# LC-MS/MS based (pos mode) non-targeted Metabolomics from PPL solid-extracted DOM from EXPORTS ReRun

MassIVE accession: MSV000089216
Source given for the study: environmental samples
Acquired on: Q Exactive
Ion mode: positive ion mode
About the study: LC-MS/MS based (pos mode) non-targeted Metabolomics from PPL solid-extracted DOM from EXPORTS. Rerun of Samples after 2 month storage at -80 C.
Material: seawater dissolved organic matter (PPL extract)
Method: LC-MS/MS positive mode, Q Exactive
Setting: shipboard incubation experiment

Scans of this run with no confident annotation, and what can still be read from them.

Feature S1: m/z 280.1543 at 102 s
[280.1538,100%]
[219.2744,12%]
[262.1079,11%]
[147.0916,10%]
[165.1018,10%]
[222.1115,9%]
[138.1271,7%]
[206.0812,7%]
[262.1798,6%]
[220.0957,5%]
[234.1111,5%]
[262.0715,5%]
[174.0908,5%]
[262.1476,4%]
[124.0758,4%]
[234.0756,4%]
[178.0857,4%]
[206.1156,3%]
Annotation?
Tentative composition C15H22NO4+.

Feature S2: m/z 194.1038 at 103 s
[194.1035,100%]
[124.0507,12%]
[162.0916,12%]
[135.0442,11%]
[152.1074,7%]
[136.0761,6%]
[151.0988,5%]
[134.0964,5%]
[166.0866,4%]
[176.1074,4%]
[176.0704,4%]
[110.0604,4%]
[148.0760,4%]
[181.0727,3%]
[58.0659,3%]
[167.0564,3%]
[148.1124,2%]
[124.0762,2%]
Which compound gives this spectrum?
Likely formula C8H11N5O ([M+H]+, ion C8H12N5O+).

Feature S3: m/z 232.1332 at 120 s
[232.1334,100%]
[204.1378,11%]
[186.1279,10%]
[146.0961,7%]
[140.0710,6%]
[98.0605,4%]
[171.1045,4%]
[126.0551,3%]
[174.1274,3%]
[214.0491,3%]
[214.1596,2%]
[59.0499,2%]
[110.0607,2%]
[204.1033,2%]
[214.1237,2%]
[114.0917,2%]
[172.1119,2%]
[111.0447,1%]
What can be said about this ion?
Composition C14H18NO2+; not identified further.
Peaks:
  59.0499 = C3H7O+
  98.0605 = C5H8NO+
  110.0607 = C6H8NO+
  111.0447 = C6H7O2+
  114.0917 = C6H12NO+
  126.0551 = C6H8NO2+
  140.0710 = C7H10NO2+
  146.0961 = C10H12N+
  171.1045 = C12H13N+•
  172.1119 = C12H14N+
  174.1274 = C12H16N+
  186.1279 = C13H16N+
  204.1033 = C12H14NO2+
  214.1237 = C14H16NO+
  232.1334 = C14H18NO2+ (precursor)

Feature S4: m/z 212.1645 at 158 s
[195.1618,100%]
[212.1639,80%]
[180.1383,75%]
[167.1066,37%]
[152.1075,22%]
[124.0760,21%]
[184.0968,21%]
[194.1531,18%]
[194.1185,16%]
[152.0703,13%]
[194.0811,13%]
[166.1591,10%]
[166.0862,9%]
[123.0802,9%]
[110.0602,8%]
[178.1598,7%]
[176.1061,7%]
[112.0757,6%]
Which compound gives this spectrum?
Likely formula C12H21NO2 ([M+H]+, ion C12H22NO2+).
Peaks:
  110.0602 = C6H8NO+
  112.0757 = C6H10NO+
  123.0802 = C8H11O+
  124.0760 = C7H10NO+
  152.1075 = C9H14NO+
  166.1591 = C11H20N+
  167.1066 = C10H15O2+
  180.1383 = C11H18NO+
  212.1639 = C12H22NO2+ (precursor)

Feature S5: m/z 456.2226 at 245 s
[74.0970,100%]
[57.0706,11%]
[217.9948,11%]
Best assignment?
Tentative composition C22H34NO9+. Another ion of the same compound would help confirm this.
Peaks:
  57.0706 = C4H9+
  74.0970 = C4H12N+

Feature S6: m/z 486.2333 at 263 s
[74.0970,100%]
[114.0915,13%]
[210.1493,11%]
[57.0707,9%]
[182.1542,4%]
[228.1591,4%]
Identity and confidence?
Tentative composition C23H36NO10+. This spectrum alone may not be enough to confirm it.
Peaks:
  57.0707 = C4H9+
  182.1542 = C11H20NO+
  210.1493 = C12H20NO2+
  228.1591 = C12H22NO3+

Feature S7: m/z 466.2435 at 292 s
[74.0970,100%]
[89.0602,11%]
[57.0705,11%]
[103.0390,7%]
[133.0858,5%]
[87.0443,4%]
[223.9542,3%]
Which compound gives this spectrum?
Tentative formulas, best first: C24H36NO8+ (score 0.79, explains 66%). Assuming C24H36NO8+: peaks explained: 133.0858 C6H13O3+, 103.0390 C4H7O3+, 89.0602 C4H9O2+, 87.0443 C4H7O2+, 57.0705 C4H9+. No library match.

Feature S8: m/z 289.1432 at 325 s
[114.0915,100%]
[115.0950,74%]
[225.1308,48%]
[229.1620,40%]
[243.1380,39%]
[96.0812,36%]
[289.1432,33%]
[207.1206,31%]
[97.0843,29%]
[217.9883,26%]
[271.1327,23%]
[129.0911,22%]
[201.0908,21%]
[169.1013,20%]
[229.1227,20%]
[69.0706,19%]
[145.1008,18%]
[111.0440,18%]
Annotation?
Tentative composition C17H21O4+.
